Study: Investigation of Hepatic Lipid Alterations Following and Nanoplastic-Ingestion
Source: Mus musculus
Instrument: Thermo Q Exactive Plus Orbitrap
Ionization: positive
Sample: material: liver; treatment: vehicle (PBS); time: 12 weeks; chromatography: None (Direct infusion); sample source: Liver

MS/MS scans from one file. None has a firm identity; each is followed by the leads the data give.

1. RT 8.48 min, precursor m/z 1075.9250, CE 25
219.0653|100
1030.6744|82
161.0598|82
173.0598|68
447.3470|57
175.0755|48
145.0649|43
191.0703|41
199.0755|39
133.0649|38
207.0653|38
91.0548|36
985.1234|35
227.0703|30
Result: Small ions: 91.0548 C7H7+. Commonly read as 91.0548 (benzyl or tropylium), though other structures fit.

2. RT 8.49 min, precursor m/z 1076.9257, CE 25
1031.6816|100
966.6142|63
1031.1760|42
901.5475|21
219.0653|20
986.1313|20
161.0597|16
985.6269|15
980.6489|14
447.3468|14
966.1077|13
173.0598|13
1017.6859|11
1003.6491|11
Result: Unknown.

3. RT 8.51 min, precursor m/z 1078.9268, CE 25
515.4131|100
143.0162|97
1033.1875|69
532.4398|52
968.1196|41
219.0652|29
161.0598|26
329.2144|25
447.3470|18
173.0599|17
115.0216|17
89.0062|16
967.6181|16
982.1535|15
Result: Unassigned.

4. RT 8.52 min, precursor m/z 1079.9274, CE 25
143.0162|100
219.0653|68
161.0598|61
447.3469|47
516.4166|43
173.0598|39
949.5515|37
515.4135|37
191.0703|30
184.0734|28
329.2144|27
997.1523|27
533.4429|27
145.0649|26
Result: Unknown.

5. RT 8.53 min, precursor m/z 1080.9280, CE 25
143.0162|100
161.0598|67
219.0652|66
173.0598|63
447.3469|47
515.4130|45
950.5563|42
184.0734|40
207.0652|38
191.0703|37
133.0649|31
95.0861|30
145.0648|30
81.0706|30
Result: Small ions: 95.0861 C7H11+, 81.0706 C6H9+.

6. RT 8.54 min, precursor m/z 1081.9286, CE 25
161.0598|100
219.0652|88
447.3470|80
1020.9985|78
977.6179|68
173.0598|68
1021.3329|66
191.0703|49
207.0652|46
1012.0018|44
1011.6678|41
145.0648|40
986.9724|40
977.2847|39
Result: No confident match or formula.

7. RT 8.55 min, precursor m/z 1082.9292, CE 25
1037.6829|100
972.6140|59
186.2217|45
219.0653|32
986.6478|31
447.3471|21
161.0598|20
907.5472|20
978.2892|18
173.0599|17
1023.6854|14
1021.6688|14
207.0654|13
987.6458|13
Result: No annotation.

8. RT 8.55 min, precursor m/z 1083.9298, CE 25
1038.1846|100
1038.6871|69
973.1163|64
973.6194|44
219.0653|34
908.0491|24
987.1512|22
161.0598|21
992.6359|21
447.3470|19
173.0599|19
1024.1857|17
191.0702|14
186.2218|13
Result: Unknown.

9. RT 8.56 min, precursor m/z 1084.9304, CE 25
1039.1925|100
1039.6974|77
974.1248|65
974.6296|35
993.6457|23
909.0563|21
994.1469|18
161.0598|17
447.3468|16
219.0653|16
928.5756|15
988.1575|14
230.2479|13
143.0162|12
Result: Unknown.

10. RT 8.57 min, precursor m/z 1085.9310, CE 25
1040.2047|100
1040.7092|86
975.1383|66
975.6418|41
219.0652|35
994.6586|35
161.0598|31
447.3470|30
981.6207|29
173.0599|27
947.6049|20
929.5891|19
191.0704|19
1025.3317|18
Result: Unknown.

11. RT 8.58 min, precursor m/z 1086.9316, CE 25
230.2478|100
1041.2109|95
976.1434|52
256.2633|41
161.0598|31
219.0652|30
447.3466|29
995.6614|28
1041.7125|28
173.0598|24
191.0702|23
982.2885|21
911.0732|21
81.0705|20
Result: Small ions: 81.0705 C6H9+.

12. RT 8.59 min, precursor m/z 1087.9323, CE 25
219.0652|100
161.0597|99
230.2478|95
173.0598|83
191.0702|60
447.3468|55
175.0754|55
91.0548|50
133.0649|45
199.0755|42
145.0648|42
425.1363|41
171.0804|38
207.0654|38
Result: Small ions: 91.0548 C7H7+. Commonly read as 91.0548 (benzyl or tropylium), though other structures fit.

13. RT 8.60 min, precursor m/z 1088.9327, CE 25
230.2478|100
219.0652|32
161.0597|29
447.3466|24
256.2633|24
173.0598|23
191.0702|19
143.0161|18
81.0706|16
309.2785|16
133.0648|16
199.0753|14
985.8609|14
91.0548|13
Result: Small ions: 91.0548 C7H7+, 81.0706 C6H9+.

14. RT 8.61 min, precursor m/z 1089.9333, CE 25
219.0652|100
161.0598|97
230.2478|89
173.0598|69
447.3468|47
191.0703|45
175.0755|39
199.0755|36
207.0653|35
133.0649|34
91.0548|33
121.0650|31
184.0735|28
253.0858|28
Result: Small ions: 91.0548 C7H7+. Commonly read as 91.0548 (benzyl or tropylium), though other structures fit.

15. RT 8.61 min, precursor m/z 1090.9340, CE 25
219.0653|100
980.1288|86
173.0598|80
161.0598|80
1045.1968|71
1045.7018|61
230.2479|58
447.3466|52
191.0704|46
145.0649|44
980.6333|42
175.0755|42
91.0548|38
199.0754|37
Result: Small ions: 91.0548 C7H7+. Commonly read as 91.0548 (benzyl or tropylium), though other structures fit.

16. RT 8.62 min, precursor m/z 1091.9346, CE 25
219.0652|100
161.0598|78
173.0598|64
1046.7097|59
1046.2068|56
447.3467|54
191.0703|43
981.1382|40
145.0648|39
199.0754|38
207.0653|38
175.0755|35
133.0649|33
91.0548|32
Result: Small ions: 91.0548 C7H7+. Commonly read as 91.0548 (benzyl or tropylium), though other structures fit.

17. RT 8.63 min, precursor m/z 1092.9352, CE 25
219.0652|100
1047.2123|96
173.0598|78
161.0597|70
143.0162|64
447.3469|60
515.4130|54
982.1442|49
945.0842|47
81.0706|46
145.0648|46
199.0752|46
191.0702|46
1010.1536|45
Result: Small ions: 81.0706 C6H9+.

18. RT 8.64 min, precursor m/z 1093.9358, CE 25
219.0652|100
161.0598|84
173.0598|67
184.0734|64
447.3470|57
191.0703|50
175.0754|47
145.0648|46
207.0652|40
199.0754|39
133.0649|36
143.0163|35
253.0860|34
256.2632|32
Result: Unassigned.

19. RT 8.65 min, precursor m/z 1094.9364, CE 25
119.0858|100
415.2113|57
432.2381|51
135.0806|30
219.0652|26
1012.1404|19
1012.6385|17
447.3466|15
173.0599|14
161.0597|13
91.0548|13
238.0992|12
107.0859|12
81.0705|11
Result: Small ions: 107.0859 C8H11+, 91.0548 C7H7+, 81.0705 C6H9+.

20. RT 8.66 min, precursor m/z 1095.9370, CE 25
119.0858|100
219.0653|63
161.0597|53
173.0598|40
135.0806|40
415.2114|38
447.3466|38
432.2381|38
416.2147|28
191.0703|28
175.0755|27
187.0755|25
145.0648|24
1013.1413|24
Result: Unassigned.

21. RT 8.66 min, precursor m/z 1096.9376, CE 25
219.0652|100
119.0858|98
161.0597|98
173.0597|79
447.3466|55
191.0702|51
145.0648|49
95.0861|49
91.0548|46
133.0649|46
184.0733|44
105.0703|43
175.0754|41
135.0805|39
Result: Small ions: 105.0703 C8H9+, 95.0861 C7H11+, 91.0548 C7H7+. Commonly read as 91.0548 (benzyl or tropylium), though other structures fit.

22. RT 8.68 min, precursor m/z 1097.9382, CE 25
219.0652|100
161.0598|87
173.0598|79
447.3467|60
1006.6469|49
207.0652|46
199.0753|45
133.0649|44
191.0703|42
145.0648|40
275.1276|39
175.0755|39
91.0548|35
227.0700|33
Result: Small ions: 91.0548 C7H7+. Commonly read as 91.0548 (benzyl or tropylium), though other structures fit.

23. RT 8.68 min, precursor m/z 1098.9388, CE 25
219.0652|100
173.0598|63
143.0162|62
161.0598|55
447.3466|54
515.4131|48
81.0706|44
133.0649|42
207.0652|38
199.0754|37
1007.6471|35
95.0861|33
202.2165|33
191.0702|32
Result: Small ions: 95.0861 C7H11+, 81.0706 C6H9+.

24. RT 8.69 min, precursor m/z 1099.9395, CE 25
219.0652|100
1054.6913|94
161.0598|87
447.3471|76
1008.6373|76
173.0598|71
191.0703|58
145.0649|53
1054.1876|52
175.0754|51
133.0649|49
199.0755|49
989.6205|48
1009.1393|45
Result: Unknown.

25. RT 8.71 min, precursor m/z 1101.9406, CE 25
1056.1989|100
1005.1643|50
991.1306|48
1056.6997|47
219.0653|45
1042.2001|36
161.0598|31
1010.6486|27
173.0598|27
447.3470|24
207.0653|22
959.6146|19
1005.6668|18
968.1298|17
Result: Not annotated.

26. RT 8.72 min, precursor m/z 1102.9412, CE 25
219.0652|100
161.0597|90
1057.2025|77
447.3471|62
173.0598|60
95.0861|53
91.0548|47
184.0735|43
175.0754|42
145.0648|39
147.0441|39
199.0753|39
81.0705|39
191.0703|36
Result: Small ions: 95.0861 C7H11+, 91.0548 C7H7+, 81.0705 C6H9+. Commonly read as 91.0548 (benzyl or tropylium), though other structures fit.

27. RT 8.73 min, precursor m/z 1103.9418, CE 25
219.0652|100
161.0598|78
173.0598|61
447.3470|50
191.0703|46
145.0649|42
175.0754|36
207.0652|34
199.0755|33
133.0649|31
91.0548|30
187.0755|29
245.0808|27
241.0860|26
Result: Small ions: 91.0548 C7H7+. Commonly read as 91.0548 (benzyl or tropylium), though other structures fit.

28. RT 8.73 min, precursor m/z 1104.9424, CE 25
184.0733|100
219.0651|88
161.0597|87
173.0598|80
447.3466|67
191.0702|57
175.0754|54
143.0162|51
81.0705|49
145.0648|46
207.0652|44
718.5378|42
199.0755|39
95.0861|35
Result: Small ions: 95.0861 C7H11+, 81.0705 C6H9+.

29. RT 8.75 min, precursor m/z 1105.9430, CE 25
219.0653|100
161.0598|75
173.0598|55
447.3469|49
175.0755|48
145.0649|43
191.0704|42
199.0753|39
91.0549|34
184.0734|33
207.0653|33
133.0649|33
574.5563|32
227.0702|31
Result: Small ions: 91.0549 C7H7+. Commonly read as 91.0549 (benzyl or tropylium), though other structures fit.
